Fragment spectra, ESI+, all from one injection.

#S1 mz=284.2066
89.060 53 C4H9O2+
90.063 3
107.071 1
133.086 48
134.089 4
151.096 4 C6H15O4+
177.112 8
178.116 1
195.123 4
239.149 100 C10H23O6+
240.152 14
284.206 3 C12H30NO6+ (precursor)
Annotation: Tentatively 3,6,9,12,15-Pentaoxaheptadecan-1-ol, CCOCCOCCOCCOCCOCCO (C12H26O6, [M+NH4]+). Likely class: Organooxygen compounds. Retention 0.8 min.
Structure candidates for C12H26O6 [M+NH4]+, most likely first: 55% 3,6,9,12,15-Pentaoxaheptadecan-1-ol, CCOCCOCCOCCOCCOCCO; 45% something else

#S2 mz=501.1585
91.972 1
137.061 7
140.068 8
166.091 1
203.056 2 C8H11O6+
206.058 1
317.084 15 C11H18NaO9+
318.092 2
357.123 1
365.109 2 C14H21O11+
367.678 1
369.122 2
501.158 100 C20H30NaO13+ (precursor)
Annotation: Tentatively Kelampayoside A, COc1cc(OC2OC(COC3OCC(O)(CO)C3O)C(O)C(O)C2O)cc(OC)c1OC or a related isomer (C20H30O13, [M+Na]+). This scan alone may not settle the call. Retention 0.8 min.
Structure candidates for C20H30O13 [M+Na]+, most likely first: 13% Kelampayoside A, COc1cc(OC2OC(COC3OCC(O)(CO)C3O)C(O)C(O)C2O)cc(OC)c1OC; 4% COc1cc(OC2OC(COC3OCC(O)C(O)C3O)C(O)C(O)C2O)cc(OC)c1OC; 83% something else

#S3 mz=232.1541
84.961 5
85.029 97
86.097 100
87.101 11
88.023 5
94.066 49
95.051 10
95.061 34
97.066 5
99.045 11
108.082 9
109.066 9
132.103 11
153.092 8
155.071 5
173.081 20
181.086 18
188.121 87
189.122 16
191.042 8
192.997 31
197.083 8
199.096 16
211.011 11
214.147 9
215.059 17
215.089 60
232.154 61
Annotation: The ion is C11H22NO4+. Retention 0.8 min.

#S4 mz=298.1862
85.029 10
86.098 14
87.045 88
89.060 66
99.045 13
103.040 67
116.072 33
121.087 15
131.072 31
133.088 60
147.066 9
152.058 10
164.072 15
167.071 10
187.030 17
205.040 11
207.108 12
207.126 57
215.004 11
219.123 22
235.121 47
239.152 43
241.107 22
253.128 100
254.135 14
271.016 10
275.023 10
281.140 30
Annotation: The ion is C12H28NO7+. This scan alone may not settle the call. Retention 0.8 min.

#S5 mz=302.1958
81.071 7
84.082 6
86.097 12 C5H12N+
97.030 2
102.093 100
103.096 7
123.044 21 C7H7O2+
123.117 27 C9H15+
128.108 3
132.102 2
137.060 14 C8H9O2+
139.039 10 C7H7O3+
141.056 3
147.044 14 C9H7O2+
151.039 69 C8H7O3+
152.044 3
163.041 6
165.057 7
167.072 2
181.052 9
185.167 3
189.125 2
193.053 6
213.162 2
245.132 12
279.024 3
285.080 5
302.196 78 C15H28NO5+ (precursor)
Annotation: The ion is C15H28NO5+. This scan alone may not settle the call. Retention 0.8 min.

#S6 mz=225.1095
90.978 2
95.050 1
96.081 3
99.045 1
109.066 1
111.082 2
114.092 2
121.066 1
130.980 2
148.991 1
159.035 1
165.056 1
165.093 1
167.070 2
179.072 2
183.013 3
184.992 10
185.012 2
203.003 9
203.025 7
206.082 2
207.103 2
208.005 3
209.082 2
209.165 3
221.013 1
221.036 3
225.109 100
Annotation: Best ion formula, uncertain: C10H18NaO4+. Retention 0.8 min.

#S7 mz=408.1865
85.030 2
140.070 3
151.040 1
167.070 100 C9H11O3+
168.076 9
181.088 4
193.087 2
211.099 15 C14H13NO+•
225.112 1
229.107 13 C11H17O5+
Annotation: Tentatively COc1cc(CC(O)CO)cc(OC)c1OC1OC(CO)C(O)C(O)C1O or a related isomer (C17H26O10, [M+NH4]+). Retention 0.8 min.
Structure candidates for C17H26O10 [M+NH4]+, most likely first: 53% COc1cc(CC(O)CO)cc(OC)c1OC1OC(CO)C(O)C(O)C1O; 10% Todatriol glucoside, COc1cc(CC(O)COC2OC(CO)C(O)C(O)C2O)cc(O)c1OC; 6% COc1cc(CC(O)COC2OC(CO)C(O)C(O)C2O)cc(OC)c1O; 31% something else

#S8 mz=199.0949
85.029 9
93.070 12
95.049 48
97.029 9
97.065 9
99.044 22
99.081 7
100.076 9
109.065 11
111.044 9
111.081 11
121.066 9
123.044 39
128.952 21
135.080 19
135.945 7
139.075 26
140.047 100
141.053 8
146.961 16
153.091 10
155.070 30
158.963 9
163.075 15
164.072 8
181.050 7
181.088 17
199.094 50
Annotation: Mass differences fit 2 H2O to 163.075, C2H4O2 to 139.075, CH2O2 + H2O to 135.080. Low-mass fragments fit 123.044 C7H7O2+, 111.081 C7H11O+, 111.044 C6H7O2+, 109.065 C7H9O+, 99.081 C6H11O+, 99.044 C5H7O2+, 97.065 C6H9O+, 97.029 C5H5O2+, 95.049 C6H7O+, 85.029 C4H5O2+. No formula scored well. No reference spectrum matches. Retention 0.8 min.

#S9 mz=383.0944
78.963 1
85.030 3
86.033 2
86.097 2
123.067 2
135.115 1
140.068 34
141.072 2
161.014 2
184.075 3
185.045 16 C8H9O5+
221.042 12 C9H10NaO5+
252.077 6
383.094 100 C15H20NaO10+ (precursor)
Annotation: The ion is C15H20NaO10+. Retention 0.8 min.

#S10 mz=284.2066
89.060 55 C4H9O2+
90.063 3
107.070 1
133.086 51
134.089 4
151.096 5 C6H15O4+
177.112 9
178.115 1
195.122 4
239.148 100 C10H23O6+
240.152 13
241.153 1
284.207 2 C12H30NO6+ (precursor)
Annotation: Tentatively 3,6,9,12,15-Pentaoxaheptadecan-1-ol, CCOCCOCCOCCOCCOCCO (C12H26O6, [M+NH4]+). Likely class: Organooxygen compounds. Retention 0.9 min.
Structure candidates for C12H26O6 [M+NH4]+, most likely first: 55% 3,6,9,12,15-Pentaoxaheptadecan-1-ol, CCOCCOCCOCCOCCOCCO; 45% something else

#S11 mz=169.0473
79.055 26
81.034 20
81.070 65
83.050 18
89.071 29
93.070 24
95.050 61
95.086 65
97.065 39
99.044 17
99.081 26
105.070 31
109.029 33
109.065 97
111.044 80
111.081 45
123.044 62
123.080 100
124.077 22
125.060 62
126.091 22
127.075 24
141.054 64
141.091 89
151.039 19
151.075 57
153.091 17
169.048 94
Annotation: Best ion formula, uncertain: C6H10NaO4+. This scan alone may not settle the call. Much of the strong signal is not assigned to this ion. Retention 0.9 min.

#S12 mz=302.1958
81.070 6 C6H9+
84.082 5
86.097 8 C5H12N+
102.092 100 C5H12NO+
103.096 5
105.071 1
123.044 12 C7H7O2+
123.117 28 C9H15+
124.121 1
128.108 5
137.060 5 C8H9O2+
139.039 6 C7H7O3+
141.056 3
147.044 6 C9H7O2+
151.039 27 C8H7O3+
152.044 1
159.114 3
163.040 1
165.057 4
181.052 5
183.101 1
185.166 1
193.051 1
203.024 1
245.128 8
285.077 1
302.196 76 C15H28NO5+ (precursor)
Annotation: [M+H]+ of C15H27NO5, probably CC1(C)CC(OC(=O)CCC(=O)O)CC(C)(C)N1CCO. Retention 0.9 min.
Structure candidates for C15H27NO5 [M+H]+, most likely first: 71% CC1(C)CC(OC(=O)CCC(=O)O)CC(C)(C)N1CCO; 29% something else

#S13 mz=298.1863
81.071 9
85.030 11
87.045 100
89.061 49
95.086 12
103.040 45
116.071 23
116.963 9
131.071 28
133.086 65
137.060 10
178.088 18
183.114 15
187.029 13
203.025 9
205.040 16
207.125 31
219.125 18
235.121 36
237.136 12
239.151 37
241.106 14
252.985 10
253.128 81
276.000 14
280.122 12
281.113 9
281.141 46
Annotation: The ion is C12H28NO7+. This scan alone may not settle the call. Retention 0.9 min.

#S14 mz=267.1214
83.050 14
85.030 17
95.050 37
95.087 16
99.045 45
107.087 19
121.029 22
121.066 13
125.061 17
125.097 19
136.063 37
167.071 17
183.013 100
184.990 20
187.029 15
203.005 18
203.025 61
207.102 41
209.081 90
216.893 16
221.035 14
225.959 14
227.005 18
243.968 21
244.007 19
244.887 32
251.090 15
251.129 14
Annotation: No formula scored well. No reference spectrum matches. Retention 0.9 min.

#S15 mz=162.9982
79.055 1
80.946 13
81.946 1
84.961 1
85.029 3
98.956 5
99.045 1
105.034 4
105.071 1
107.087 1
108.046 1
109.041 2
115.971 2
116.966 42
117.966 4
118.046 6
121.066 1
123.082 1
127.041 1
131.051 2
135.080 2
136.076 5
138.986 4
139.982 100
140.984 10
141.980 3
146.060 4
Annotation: Reads as inorganic or metal-containing ion. Retention 0.9 min.

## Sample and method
Source given for the study: environmental samples
Instrument: Q Exactive
Study design: Samples were analyzed by untargeted data-dependent MS/MS to profile the chemicals of the indoor habitat. The runs include blanks and a QC, and no treatment comparison is designed.
Setting: roommates apartment
Extract: 50% ethanol swab
Material: surface swab
Data set: MS Human Habitat Group 4
